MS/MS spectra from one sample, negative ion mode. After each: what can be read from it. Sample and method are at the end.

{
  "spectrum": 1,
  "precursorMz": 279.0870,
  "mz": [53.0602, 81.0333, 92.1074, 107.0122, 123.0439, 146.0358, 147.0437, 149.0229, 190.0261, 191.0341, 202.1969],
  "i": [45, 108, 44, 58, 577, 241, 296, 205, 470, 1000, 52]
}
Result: Ion C14H15O6-, likely [M-H]- of C14H16O6; structure open.

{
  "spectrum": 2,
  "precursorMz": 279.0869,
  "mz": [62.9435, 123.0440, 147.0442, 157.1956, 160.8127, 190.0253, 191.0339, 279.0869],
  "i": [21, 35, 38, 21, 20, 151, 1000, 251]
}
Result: Ion C14H15O6-, likely [M-H]- of C14H16O6; structure open.

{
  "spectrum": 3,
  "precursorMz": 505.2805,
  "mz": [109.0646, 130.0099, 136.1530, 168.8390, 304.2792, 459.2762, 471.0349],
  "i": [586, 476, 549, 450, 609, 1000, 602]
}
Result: Best ion formula, uncertain: C28H41O8-.

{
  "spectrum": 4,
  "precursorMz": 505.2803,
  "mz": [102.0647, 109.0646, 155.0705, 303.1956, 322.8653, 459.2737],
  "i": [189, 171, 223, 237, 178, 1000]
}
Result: The ion is C28H41O8-.

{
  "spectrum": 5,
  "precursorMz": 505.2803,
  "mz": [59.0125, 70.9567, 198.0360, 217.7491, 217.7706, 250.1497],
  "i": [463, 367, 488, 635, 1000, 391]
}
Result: The ion is C28H41O8-. This scan alone may not settle the call. Much of the strong signal is not assigned to this ion.

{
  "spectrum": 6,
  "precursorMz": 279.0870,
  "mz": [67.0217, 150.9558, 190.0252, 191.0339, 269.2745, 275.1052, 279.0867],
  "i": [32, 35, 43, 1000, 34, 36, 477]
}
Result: The ion is C14H15O6-. This scan alone may not settle the call.

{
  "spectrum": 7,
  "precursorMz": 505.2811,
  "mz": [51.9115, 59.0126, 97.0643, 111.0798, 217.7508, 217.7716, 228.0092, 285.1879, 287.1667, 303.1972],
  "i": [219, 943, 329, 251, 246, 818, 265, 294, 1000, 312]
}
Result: The ion is C28H41O8-. This scan alone may not settle the call.

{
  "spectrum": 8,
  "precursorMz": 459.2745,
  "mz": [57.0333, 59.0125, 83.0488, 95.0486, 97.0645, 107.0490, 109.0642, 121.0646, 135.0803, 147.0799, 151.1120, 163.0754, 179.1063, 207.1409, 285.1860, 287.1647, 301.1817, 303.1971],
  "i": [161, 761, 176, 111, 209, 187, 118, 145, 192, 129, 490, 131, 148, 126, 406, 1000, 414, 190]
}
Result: Ion C27H39O6-, likely [M-H]- of C27H40O6; structure open. Estimated probability 0.74.
Possible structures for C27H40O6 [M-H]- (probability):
  Lucidenic acid N, CC(CCC(=O)O)C1CC(=O)C2(C)C3=C(C(=O)CC12C)C1(C)CCC(O)C(C)(C)C1CC3O, p=16%
  other, p=84%
Fragment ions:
  151.1120: C10H15O-
  285.1860: C19H25O2-
  287.1647: C18H23O3-
  301.1817: C19H25O3-
  303.1971: C19H27O3-

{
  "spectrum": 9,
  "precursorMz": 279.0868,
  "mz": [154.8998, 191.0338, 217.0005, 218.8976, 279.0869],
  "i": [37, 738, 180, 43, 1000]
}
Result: The ion is C14H15O6-. This scan alone may not settle the call.

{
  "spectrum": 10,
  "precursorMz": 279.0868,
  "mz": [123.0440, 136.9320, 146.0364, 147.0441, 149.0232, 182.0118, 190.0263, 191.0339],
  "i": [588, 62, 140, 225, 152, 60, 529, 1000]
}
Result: Ion C14H15O6-, likely [M-H]- of C14H16O6; structure open.

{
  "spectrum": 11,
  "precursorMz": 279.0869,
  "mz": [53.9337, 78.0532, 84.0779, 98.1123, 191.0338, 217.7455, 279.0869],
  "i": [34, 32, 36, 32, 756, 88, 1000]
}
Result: The ion is C14H15O6-. This scan alone may not settle the call.

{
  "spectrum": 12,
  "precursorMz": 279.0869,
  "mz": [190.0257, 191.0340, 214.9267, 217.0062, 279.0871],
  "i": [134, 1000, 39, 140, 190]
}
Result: Ion C14H15O6-, likely [M-H]- of C14H16O6; structure open.

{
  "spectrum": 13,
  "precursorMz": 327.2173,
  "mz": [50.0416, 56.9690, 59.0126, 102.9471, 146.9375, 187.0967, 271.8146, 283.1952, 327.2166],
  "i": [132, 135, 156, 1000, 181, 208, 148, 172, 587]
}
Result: The ion is C18H31O5-. This scan alone may not settle the call. Much of the strong signal is not assigned to this ion.

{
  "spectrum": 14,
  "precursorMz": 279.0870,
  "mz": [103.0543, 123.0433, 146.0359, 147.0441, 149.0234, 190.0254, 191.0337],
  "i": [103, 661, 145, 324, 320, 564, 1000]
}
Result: Ion C14H15O6-, likely [M-H]- of C14H16O6; structure open.

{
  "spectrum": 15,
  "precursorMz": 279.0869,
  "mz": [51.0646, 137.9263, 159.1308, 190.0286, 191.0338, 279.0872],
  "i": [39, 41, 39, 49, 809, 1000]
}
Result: The ion is C14H15O6-. This scan alone may not settle the call.

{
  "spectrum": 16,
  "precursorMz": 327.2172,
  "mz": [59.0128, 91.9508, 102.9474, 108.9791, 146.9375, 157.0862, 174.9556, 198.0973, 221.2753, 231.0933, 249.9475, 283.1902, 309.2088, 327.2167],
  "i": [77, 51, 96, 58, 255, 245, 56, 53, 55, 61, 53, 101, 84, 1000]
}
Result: The ion is C18H31O5-. This scan alone may not settle the call.

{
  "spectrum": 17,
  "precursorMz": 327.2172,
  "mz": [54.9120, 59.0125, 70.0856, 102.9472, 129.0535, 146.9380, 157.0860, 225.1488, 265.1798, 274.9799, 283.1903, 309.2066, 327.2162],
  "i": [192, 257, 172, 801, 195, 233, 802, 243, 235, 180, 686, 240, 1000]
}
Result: Tentatively 13-F1t-PhytoP, CCCCCC(O)C=CC1C(O)CC(O)C1CCCCC(=O)O or a related isomer (C18H32O5, [M-H]-).

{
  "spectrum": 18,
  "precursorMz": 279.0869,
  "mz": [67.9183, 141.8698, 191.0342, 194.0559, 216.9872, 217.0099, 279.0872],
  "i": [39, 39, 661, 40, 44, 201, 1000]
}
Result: Ion C14H15O6-, likely [M-H]- of C14H16O6; structure open. Likely class: Isocoumarins and derivatives. This scan alone may not settle the call. Estimated probability 0.92.
Possible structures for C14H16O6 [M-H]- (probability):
  CC(O)CC(O)Cc1cc2cc(O)cc(O)c2c(=O)o1, p=45%
  Xestodecalactone C, CC1CC(O)CC(=O)c2c(O)cc(O)cc2CC(=O)O1, p=5%
  other, p=50%
Fragment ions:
  191.0342: C10H7O4- (loss of C4H8O2)
  279.0872: C14H15O6- precursor

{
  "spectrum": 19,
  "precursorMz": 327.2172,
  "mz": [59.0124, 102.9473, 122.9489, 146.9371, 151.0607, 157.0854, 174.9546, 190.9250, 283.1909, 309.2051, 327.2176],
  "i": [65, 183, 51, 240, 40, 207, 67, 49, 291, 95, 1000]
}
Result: The ion is C18H31O5-. This scan alone may not settle the call.

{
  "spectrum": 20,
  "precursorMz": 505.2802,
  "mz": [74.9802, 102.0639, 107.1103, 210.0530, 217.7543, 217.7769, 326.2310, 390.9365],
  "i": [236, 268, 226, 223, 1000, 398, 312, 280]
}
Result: The ion is C28H41O8-. This scan alone may not settle the call. Much of the strong signal is not assigned to this ion.

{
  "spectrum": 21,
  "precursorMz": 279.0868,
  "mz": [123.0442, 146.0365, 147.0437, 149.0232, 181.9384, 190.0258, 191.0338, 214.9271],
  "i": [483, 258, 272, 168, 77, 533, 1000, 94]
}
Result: Ion C14H15O6-, likely [M-H]- of C14H16O6; structure open.

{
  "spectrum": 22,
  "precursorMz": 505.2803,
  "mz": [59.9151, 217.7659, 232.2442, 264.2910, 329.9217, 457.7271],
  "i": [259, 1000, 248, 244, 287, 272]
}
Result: The ion is C28H41O8-. This scan alone may not settle the call. Much of the strong signal is not assigned to this ion.

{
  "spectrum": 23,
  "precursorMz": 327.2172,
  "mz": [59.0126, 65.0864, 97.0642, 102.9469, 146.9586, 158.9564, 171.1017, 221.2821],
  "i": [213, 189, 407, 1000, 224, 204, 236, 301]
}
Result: The ion is C18H31O5-. This scan alone may not settle the call. Much of the strong signal is not assigned to this ion.

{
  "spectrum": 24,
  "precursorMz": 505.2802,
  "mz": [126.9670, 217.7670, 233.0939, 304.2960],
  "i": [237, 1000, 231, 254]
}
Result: The ion is C28H41O8-. This scan alone may not settle the call. Much of the strong signal is not assigned to this ion.

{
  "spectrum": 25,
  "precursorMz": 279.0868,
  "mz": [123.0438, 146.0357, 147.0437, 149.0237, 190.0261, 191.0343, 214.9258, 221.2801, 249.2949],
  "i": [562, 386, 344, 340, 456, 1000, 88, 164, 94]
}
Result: Ion C14H15O6-, likely [M-H]- of C14H16O6; structure open.
